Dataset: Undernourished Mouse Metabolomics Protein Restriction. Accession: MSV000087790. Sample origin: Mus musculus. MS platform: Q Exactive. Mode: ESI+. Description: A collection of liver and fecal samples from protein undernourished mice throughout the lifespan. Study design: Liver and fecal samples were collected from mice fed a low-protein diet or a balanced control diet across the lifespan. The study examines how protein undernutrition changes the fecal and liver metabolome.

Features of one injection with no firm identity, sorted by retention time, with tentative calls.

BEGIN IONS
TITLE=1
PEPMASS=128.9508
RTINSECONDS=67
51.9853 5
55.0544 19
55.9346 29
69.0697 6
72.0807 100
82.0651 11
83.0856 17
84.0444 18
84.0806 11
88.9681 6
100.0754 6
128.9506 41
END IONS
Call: No confident match or formula.

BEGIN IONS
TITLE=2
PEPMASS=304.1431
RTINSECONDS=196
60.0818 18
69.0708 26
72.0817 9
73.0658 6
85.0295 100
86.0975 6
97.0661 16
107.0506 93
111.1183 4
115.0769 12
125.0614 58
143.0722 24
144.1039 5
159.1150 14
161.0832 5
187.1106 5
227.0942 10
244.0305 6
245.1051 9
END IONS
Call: Small ions: 97.0661 C6H9O+, 86.0975 C5H12N+, 85.0295 C4H5O2+, 73.0658 C4H9O+, 72.0817 C4H10N+, 69.0708 C5H9+, 60.0818 C3H10N+. Possible markers: 85.0295 (the acylcarnitine marker).

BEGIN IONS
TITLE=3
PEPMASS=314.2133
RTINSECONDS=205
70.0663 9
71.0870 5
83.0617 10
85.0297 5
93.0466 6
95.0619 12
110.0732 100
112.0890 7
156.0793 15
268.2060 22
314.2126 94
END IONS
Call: Precursor loses CH2O2 to 268.2060. Formula candidates: C20H28NO2+ (65% of fragment height). The first would be C20H27NO2 as [M+H]+. Assuming C20H28NO2+: assigned ions: 268.2060 C19H26N+, 85.0297 C4H5O2+, 71.0870 C5H11+, 70.0663 C4H8N+.

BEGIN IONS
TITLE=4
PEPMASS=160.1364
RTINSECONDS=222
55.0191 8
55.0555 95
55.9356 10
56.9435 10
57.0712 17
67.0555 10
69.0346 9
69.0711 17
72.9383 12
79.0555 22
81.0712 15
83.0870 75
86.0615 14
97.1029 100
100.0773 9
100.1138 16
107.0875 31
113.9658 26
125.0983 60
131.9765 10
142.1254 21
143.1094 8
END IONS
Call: Precursor loses H2O to 142.1254, H2O + NH3 to 125.0983. Small ions: 86.0615 C4H8NO+, 83.0870 C6H11+, 69.0711 C5H9+, 57.0712 C4H9+, 55.0555 C4H7+.

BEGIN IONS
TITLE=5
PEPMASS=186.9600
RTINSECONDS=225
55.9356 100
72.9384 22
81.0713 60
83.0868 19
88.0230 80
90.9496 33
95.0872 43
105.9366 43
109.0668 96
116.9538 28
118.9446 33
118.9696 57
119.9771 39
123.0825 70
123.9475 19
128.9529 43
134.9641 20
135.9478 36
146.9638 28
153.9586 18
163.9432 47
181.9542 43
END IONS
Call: Likely inorganic or metal-containing ion. Estimated probability 0.80.

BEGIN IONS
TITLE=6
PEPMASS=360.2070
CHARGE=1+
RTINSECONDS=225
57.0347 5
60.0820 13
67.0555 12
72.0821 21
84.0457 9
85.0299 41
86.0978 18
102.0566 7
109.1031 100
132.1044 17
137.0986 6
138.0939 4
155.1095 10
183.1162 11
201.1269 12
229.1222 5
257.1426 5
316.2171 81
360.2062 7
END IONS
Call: Precursor loses CO2 to 316.2171. Small ions: 86.0978 C5H12N+, 84.0457 C4H6NO+, 72.0821 C4H10N+, 67.0555 C5H7+, 60.0820 C3H10N+. Possible markers: 86.0978 (leucine or isoleucine immonium).

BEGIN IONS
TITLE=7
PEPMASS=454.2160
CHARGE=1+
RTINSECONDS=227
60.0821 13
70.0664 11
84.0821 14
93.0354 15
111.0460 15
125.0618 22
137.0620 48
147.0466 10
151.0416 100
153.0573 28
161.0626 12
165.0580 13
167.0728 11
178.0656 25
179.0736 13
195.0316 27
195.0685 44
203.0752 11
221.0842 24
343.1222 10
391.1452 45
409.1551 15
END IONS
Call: Precursor loses C2H7N to 409.1551. Small ions: 84.0821 C5H10N+, 70.0664 C4H8N+, 60.0821 C3H10N+.

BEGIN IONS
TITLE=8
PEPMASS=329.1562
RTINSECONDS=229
70.0664 6 C4H8N+
91.0559 20
119.0514 16 C5H11OS+
120.0829 8 C5H14NS+
136.0782 100 C5H14NOS+
166.0889 5 C6H16NO2S+
329.1541 5 precursor
END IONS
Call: Ion formula probably C15H25N2O4S+. Estimated probability 0.67.

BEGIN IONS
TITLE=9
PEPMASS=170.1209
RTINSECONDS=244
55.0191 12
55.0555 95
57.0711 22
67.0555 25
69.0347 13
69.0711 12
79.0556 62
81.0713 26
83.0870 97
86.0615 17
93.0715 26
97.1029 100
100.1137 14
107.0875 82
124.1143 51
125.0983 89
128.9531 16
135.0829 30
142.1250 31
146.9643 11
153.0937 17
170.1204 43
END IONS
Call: Precursor loses CO to 142.1250, H2O + NH3 to 135.0829, CH3NO to 125.0983, CH2O2 to 124.1143. Small ions: 83.0870 C6H11+, 81.0713 C6H9+, 79.0556 C6H7+.

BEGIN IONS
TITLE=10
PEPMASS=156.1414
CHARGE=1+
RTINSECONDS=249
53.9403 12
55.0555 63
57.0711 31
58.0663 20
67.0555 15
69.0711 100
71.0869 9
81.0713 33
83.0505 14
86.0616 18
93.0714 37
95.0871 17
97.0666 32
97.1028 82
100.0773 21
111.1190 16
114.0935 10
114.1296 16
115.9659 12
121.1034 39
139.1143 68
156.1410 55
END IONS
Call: Precursor loses NH3 to 139.1143, H2O + NH3 to 121.1034, C2H2O to 114.1296, C3H9N to 97.0666. Small ions: 83.0505 C5H7O+, 81.0713 C6H9+, 71.0869 C5H11+, 69.0711 C5H9+, 67.0555 C5H7+, 58.0663 C3H8N+, 57.0711 C4H9+, 55.0555 C4H7+.

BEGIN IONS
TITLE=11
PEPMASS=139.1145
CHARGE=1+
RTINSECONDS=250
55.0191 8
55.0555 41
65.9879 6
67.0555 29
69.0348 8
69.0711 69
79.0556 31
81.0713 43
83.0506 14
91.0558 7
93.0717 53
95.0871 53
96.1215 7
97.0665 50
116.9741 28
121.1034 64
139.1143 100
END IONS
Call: Precursor loses H2O to 121.1034, C3H6 to 97.0665, C2H6O to 93.0717, C4H8 to 83.0506. Small ions: 81.0713 C6H9+, 79.0556 C6H7+, 69.0711 C5H9+, 69.0348 C4H5O+, 67.0555 C5H7+, 55.0555 C4H7+, 55.0191 C3H3O+.

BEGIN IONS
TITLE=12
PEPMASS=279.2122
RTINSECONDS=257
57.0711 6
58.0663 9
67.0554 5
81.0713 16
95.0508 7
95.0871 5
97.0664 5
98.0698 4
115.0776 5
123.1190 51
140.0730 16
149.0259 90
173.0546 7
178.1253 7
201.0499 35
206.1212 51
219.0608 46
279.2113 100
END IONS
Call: Small ions: 81.0713 C6H9+, 67.0554 C5H7+, 58.0663 C3H8N+, 57.0711 C4H9+.

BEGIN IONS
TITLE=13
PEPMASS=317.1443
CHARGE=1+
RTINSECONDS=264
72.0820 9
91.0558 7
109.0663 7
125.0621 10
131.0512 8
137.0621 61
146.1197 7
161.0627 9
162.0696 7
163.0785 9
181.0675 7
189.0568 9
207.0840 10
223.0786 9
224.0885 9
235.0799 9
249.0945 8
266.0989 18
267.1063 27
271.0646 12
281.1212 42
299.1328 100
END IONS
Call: Precursor loses H2O to 299.1328, 2 H2O to 281.1212. Small ions: 72.0820 C4H10N+.

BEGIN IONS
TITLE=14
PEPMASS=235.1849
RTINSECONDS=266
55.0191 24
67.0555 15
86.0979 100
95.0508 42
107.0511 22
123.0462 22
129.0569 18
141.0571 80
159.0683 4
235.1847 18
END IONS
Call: Small ions: 86.0979 C5H12N+. Possible markers: 86.0979 (leucine or isoleucine immonium).

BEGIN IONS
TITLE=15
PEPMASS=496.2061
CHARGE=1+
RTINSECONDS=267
60.0820 55 C3H10N+
79.0555 5 C6H7+
85.0298 7 C4H5O2+
93.0351 9
107.0510 100
121.0304 7
163.0417 8
181.0522 6
189.0218 8
195.0320 14
207.0323 32
225.0444 6
239.0744 6
267.0687 5
285.0810 13
297.0804 8
301.0761 9
313.0761 8
331.0877 14 C14H16N2NaO6+
343.0853 8
419.1183 15
496.2050 84 precursor
END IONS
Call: The ion is C24H31N3NaO7+. This ion alone may not settle the call. Estimated probability 0.96.

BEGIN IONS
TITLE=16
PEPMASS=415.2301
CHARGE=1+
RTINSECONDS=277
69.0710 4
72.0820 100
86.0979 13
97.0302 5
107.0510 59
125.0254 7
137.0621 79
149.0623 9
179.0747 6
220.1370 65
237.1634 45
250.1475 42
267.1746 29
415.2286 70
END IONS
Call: Small ions: 86.0979 C5H12N+, 72.0820 C4H10N+.

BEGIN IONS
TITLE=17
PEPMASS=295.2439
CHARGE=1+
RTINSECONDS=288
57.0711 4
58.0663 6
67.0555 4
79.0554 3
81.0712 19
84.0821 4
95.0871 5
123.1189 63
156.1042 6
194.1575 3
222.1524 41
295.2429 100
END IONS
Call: Small ions: 84.0821 C5H10N+, 81.0712 C6H9+, 67.0555 C5H7+, 58.0663 C3H8N+, 57.0711 C4H9+.

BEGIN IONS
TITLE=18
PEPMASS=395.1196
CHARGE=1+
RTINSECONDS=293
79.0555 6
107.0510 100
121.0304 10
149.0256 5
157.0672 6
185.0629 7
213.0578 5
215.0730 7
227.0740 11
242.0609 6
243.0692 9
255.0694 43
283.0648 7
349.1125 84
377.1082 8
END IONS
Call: Precursor loses CH2O2 to 349.1125. Small ions: 79.0555 C6H7+. Formula candidates: C19H18F3N2O4+ (100% of fragment height); C19H24ClN2O3S+ (100% of fragment height).

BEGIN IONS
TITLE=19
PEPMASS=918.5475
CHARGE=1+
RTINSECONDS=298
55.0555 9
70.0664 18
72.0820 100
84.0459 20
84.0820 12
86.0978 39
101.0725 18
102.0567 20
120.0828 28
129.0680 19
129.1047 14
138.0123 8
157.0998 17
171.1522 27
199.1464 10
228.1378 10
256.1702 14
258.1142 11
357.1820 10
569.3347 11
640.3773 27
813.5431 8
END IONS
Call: Small ions: 86.0978 C5H12N+, 84.0820 C5H10N+, 72.0820 C4H10N+, 70.0664 C4H8N+, 55.0555 C4H7+. Possible markers: 86.0978 (leucine or isoleucine immonium), 70.0664 (proline immonium).

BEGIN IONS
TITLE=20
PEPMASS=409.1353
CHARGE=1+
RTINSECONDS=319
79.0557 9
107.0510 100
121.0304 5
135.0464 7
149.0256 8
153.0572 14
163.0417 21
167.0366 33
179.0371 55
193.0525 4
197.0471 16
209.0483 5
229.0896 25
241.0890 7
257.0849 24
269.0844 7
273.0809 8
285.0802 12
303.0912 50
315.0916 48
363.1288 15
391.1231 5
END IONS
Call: Precursor loses CH2O2 to 363.1288. Formula candidates: C20H20F3N2O4+ (100% of fragment height); C20H26ClN2O3S+ (100% of fragment height). The first would be C20H19F3N2O4 as [M+H]+. Assuming C20H20F3N2O4+: fragments: 391.1231 C20H18F3N2O3+, 315.0916 C17H13F2N2O2+, 303.0912 C19H12FN2O+, 135.0464 C5H8FO3+, 121.0304 C4H6FO3+, 107.0510 C4H8FO2+.

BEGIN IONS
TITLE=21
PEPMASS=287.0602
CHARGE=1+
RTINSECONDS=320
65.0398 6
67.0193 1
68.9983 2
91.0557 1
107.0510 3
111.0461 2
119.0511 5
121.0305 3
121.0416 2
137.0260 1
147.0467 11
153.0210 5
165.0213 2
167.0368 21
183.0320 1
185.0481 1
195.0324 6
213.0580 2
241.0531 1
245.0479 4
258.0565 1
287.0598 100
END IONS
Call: Precursor loses C2H2O to 245.0479. Small ions: 67.0193 C4H3O+, 65.0398 C5H5+.

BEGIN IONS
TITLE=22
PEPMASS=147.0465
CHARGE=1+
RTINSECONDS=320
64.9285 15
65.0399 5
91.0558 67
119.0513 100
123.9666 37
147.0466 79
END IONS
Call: Precursor loses CO to 119.0513. Small ions: 65.0399 C5H5+.
